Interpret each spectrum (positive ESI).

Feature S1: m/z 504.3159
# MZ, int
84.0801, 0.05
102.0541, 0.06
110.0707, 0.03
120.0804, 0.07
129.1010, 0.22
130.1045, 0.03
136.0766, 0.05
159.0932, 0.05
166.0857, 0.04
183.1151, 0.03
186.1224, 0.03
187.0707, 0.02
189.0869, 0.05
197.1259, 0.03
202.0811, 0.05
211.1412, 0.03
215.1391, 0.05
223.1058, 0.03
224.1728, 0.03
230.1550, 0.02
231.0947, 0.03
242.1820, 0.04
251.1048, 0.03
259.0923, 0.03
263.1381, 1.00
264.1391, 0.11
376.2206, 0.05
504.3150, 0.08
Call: Small ions: 120.0804 C8H10N+, 102.0541 C4H8NO2+, 84.0801 C5H10N+. Retention 213 s.

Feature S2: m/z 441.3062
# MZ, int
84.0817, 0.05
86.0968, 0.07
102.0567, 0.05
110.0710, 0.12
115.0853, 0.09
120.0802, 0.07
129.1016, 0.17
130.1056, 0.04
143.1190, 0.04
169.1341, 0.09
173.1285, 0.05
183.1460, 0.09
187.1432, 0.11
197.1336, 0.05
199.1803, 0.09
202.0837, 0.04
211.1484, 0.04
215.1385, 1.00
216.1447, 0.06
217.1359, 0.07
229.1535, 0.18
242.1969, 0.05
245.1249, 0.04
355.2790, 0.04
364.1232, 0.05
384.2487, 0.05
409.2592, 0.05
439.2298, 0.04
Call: Best ion formula, uncertain: C22H41N4O5+. A better scan would help confirm this. Retention 213 s.
Peaks:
  m/z 86.0968 C5H12N+
  m/z 110.0710 C5H8N3+
  m/z 115.0853 C5H11N2O+
  m/z 120.0802 C8H10N+
  m/z 129.1016 C6H13N2O+
  m/z 173.1285 C8H17N2O2+
  m/z 187.1432 C9H19N2O2+
  m/z 199.1803 C11H23N2O+
  m/z 215.1385 C10H19N2O3+
  m/z 229.1535 C11H21N2O3+
  m/z 384.2487 C19H34N3O5+ (loss of C3H7N)

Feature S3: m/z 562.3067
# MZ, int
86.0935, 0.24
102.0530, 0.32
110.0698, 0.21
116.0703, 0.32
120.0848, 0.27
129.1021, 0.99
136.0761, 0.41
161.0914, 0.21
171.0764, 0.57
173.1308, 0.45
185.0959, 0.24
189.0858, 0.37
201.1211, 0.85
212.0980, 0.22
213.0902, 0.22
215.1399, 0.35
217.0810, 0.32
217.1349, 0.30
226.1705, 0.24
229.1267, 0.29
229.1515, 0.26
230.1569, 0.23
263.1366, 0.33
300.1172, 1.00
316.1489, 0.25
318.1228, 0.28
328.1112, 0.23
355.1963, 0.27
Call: Best ion formula, uncertain: C24H44N5O10+. Retention 213 s.
Peaks:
  m/z 110.0698 C5H8N3+
  m/z 116.0703 C5H10NO2+
  m/z 129.1021 C6H13N2O+
  m/z 161.0914 C6H13N2O3+
  m/z 171.0764 C7H11N2O3+
  m/z 173.1308 C13H17+
  m/z 185.0959 C13H13O+
  m/z 189.0858 C7H13N2O4+
  m/z 213.0902 C14H13O2+
  m/z 215.1399 C13H17N3+•
  m/z 217.0810 C8H13N2O5+
  m/z 226.1705 C17H22+•
  m/z 300.1172 C12H18N3O6+
  m/z 316.1489 C13H22N3O6+
  m/z 318.1228 C7H20N5O9+
  m/z 328.1112 C13H18N3O7+

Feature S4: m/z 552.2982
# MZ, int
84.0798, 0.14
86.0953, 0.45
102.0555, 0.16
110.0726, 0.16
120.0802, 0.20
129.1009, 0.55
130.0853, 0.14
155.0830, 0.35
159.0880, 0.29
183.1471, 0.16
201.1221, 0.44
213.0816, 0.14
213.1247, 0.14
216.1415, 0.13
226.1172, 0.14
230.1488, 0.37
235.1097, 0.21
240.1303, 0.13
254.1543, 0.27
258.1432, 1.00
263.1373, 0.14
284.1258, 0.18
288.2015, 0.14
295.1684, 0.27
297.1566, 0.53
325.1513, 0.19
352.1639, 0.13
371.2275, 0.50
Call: Small ions: 120.0802 C8H10N+, 86.0953 C5H12N+, 84.0798 C5H10N+. Possible markers: 120.0802 (phenylalanine immonium), 86.0953 (leucine or isoleucine immonium). Retention 213 s.

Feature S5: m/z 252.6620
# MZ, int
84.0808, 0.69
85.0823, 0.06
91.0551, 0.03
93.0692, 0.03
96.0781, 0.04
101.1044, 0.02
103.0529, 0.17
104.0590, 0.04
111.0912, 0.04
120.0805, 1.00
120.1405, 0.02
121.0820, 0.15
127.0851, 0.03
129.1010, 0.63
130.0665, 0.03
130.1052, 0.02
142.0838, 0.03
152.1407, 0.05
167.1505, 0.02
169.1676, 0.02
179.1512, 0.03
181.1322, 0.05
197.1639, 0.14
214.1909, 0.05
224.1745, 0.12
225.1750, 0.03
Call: No confident match or formula. Retention 214 s.

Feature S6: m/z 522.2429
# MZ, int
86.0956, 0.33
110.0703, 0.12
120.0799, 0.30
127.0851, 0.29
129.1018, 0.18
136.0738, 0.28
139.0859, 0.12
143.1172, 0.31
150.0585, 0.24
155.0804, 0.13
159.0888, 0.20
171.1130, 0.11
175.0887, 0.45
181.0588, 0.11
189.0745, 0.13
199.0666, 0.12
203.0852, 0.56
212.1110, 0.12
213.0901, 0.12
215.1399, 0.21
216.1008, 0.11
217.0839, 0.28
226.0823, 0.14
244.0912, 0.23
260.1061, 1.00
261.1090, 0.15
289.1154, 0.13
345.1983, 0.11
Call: Best ion formula, uncertain: C21H40N5O6S2+. Retention 214 s.
Peaks:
  m/z 86.0956 C5H12N+
  m/z 110.0703 C5H8N3+
  m/z 120.0799 C8H10N+
  m/z 129.1018 C6H13N2O+
  m/z 136.0738 C6H8N4+•
  m/z 139.0859 C7H11N2O+
  m/z 143.1172 C7H15N2O+
  m/z 150.0585 C5H12NO2S+
  m/z 155.0804 C7H11N2O2+
  m/z 171.1130 C8H15N2O2+
  m/z 175.0887 C7H15N2OS+
  m/z 189.0745 C8H13O5+
  m/z 203.0852 C16H11+
  m/z 212.1110 C7H18NO6+
  m/z 215.1399 C13H17N3+•
  m/z 216.1008 C13H14NO2+
  m/z 244.0912 C9H14N3O5+
  m/z 289.1154 C7H21N4O6S+
  m/z 345.1983 C20H29N2OS+

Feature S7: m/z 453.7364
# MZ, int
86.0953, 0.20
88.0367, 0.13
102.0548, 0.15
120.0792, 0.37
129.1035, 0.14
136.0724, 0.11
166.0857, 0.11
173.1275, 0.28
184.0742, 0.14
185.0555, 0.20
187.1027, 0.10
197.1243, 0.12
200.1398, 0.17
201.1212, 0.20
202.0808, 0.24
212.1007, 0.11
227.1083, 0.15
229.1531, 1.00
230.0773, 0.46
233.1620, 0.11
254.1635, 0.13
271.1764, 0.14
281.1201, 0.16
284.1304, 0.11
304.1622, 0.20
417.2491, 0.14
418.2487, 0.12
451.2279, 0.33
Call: Small ions: 102.0548 C4H8NO2+, 86.0953 C5H12N+. Retention 214 s.

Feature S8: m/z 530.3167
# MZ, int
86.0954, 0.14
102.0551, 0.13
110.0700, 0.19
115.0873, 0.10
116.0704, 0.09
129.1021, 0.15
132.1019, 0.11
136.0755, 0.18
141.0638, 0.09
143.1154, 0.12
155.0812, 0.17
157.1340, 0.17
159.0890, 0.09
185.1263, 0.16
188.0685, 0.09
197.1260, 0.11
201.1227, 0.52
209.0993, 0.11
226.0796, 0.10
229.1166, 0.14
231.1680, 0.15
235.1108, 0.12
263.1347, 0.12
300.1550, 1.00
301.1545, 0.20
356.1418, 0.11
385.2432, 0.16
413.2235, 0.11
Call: Best ion formula, uncertain: C24H44N5O8+. Retention 215 s.
Peaks:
  m/z 86.0954 C5H12N+
  m/z 102.0551 C4H8NO2+
  m/z 110.0700 C5H8N3+
  m/z 116.0704 C5H10NO2+
  m/z 129.1021 C6H13N2O+
  m/z 132.1019 C6H14NO2+
  m/z 136.0755 C8H10NO+
  m/z 155.0812 C7H11N2O2+
  m/z 197.1260 C8H15N5O+•
  m/z 201.1227 C9H17N2O3+
  m/z 229.1166 C10H17N2O4+
  m/z 235.1108 C17H15O+
  m/z 263.1347 C9H19N4O5+
  m/z 300.1550 C13H22N3O5+
  m/z 385.2432 C18H33N4O5+
  m/z 413.2235 C18H31N5O6+•

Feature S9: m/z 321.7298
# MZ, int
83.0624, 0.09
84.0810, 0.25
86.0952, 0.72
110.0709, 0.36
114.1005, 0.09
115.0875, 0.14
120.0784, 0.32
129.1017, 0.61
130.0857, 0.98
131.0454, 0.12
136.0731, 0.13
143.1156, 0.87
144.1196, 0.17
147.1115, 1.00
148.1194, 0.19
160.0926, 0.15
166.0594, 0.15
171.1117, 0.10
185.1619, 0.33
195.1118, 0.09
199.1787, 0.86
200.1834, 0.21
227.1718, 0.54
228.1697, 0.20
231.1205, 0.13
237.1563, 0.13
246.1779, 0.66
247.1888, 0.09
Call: Small ions: 110.0709 C5H8N3+, 84.0810 C5H10N+. Possible markers: 110.0709 (histidine immonium), 84.0810 (lysine or pipecolate immonium). Retention 215 s.

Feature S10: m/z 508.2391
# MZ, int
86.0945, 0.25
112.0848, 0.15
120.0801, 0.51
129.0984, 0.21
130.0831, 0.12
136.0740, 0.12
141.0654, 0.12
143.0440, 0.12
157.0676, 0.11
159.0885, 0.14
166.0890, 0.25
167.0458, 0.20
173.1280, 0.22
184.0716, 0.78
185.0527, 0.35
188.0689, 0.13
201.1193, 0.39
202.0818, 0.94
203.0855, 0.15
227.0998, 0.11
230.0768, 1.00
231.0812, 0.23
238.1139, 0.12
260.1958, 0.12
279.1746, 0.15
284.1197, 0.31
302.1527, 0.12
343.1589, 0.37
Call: Small ions: 173.1280 C8H17N2O2+, 143.0440 C5H7N2O3+, 141.0654 C6H9N2O2+, 120.0801 C8H10N+. Possible markers: 120.0801 (phenylalanine immonium). Retention 215 s.

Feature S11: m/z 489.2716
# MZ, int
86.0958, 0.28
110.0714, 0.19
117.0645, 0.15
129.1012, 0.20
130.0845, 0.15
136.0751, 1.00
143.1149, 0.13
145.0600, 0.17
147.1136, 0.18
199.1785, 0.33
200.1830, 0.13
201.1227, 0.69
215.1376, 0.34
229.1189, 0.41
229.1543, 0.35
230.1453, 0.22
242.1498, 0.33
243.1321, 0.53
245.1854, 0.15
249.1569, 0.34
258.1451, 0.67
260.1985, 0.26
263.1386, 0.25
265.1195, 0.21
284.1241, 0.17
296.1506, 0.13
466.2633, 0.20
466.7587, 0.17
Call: Small ions: 145.0600 C5H9N2O3+, 136.0751 C8H10NO+, 117.0645 C4H9N2O2+, 86.0958 C5H12N+. Possible markers: 136.0751 (tyrosine immonium), 86.0958 (leucine or isoleucine immonium). Retention 215 s.

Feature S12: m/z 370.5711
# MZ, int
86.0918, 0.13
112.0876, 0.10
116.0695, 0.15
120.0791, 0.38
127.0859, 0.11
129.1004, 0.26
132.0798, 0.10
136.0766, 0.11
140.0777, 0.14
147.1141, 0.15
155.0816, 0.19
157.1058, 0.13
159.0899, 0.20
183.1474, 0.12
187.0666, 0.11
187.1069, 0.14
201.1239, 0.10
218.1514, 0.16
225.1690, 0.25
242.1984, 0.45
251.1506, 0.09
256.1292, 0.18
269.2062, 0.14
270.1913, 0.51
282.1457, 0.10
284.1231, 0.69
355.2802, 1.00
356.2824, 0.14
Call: Small ions: 132.0798 C9H10N+, 116.0695 C5H10NO2+. Retention 216 s.

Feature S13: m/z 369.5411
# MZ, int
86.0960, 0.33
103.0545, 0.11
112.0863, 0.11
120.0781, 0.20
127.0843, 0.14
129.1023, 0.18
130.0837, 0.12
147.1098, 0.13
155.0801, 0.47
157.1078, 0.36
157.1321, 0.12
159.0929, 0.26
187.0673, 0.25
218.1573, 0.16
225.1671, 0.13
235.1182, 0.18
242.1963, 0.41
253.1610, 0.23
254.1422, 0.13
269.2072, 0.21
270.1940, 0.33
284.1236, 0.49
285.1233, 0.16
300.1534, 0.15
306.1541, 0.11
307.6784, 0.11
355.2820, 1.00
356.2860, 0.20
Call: Small ions: 129.1023 C6H13N2O+, 112.0863 C5H10N3+, 103.0545 C8H7+, 86.0960 C5H12N+. Possible markers: 86.0960 (leucine or isoleucine immonium). Retention 216 s.

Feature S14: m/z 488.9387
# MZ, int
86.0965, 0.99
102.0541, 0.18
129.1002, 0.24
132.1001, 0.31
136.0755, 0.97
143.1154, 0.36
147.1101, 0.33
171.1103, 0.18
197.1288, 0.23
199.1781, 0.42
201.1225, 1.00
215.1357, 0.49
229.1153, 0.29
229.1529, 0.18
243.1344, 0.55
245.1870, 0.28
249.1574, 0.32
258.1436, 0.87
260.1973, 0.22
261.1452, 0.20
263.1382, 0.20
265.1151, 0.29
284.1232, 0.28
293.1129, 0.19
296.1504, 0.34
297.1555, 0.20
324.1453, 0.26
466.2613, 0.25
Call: Small ions: 136.0755 C8H10NO+, 102.0541 C4H8NO2+, 86.0965 C5H12N+. Possible markers: 136.0755 (tyrosine immonium), 86.0965 (leucine or isoleucine immonium). Retention 216 s.

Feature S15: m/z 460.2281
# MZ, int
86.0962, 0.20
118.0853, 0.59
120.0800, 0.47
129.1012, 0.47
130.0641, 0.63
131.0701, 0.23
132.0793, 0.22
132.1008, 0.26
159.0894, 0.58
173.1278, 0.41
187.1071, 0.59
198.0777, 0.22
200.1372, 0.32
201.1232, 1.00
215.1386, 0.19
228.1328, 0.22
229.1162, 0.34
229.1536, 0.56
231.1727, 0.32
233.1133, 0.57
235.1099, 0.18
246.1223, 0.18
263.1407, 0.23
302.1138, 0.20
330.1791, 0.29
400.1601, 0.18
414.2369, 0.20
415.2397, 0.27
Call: Small ions: 173.1278 C8H17N2O2+, 130.0641 C9H8N+, 120.0800 C8H10N+, 118.0853 C5H12NO2+, 86.0962 C5H12N+. Possible markers: 130.0641 (indole methylene), 120.0800 (phenylalanine immonium), 86.0962 (leucine or isoleucine immonium). Ranked ion formulas (unconfirmed): C20H34N3O9+ (86% of fragment height). Retention 217 s.

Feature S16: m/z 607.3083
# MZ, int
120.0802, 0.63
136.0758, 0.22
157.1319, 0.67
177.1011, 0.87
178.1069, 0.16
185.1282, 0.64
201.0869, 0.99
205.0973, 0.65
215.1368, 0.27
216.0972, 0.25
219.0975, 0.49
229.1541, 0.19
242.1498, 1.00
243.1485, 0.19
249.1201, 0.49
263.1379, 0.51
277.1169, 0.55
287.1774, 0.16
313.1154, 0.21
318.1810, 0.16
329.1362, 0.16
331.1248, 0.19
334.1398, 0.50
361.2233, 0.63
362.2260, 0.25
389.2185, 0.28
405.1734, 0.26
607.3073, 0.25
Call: C28H43N6O9+; most likely C28H42N6O9 as [M+H]+. No structure assigned. Retention 217 s.
Peaks:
  m/z 120.0802 C8H10N+
  m/z 136.0758 C8H10NO+
  m/z 177.1011 C10H13N2O+
  m/z 185.1282 C9H17N2O2+
  m/z 216.0972 C8H14N3O4+
  m/z 229.1541 C11H21N2O3+
  m/z 243.1485 C15H19N2O+
  m/z 263.1379 C14H19N2O3+
  m/z 277.1169 C14H17N2O4+
  m/z 287.1774 C22H23+
  m/z 329.1362 C19H21O5+
  m/z 405.1734 C19H25N4O6+
  m/z 607.3073 precursor
Candidates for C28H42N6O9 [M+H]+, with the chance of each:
  CC(C)CC(NC(=O)C(C)N)C(=O)NCC(=O)NC(Cc1ccccc1)C(=O)NC(CCC(=O)O)C(=O)NC(C)C(=O)O (in silico) 0.11
  something else 0.89

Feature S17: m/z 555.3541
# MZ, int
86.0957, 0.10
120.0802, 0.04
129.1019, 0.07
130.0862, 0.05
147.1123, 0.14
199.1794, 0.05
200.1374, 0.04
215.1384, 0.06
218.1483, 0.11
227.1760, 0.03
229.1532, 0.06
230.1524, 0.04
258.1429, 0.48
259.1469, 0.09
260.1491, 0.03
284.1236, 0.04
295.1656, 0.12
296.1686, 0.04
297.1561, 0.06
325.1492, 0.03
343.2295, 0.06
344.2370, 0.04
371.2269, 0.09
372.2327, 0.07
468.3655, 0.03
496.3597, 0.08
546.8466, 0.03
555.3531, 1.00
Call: Small ions: 147.1123 C6H15N2O2+, 130.0862 C6H12NO2+, 129.1019 C6H13N2O+, 120.0802 C8H10N+, 86.0957 C5H12N+. Possible markers: 86.0957 (leucine or isoleucine immonium). Retention 218 s.

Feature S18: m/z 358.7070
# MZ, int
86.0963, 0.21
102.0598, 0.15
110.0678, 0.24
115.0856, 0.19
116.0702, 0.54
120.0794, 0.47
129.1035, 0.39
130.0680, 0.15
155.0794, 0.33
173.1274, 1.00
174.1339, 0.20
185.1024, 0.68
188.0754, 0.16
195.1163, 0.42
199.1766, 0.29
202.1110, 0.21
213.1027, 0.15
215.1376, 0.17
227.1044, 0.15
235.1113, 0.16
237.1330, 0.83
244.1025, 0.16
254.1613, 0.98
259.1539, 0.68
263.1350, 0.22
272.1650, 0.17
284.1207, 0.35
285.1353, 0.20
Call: Small ions: 116.0702 C5H10NO2+, 115.0856 C5H11N2O+, 86.0963 C5H12N+. Possible markers: 86.0963 (leucine or isoleucine immonium). Retention 218 s.

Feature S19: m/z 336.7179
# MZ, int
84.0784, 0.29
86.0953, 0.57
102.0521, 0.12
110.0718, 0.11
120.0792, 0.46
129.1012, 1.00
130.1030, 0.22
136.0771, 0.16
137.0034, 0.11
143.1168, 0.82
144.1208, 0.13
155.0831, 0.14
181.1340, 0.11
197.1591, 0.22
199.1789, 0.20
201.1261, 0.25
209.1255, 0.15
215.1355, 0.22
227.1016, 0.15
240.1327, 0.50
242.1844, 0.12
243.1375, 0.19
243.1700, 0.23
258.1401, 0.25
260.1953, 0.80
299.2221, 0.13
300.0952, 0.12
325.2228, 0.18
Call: Small ions: 86.0953 C5H12N+. Possible markers: 86.0953 (leucine or isoleucine immonium). Retention 220 s.

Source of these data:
Organism or sample type: Homo sapiens
MS platform: maXis
Sample: method: Bruker maXis Impact II, C18 reversed-phase LC-MS/MS; material: sputum; clinical group: cystic fibrosis; extract: ethyl acetate and methanol
Project: Longitudinal CF Sputum Samples
MassIVE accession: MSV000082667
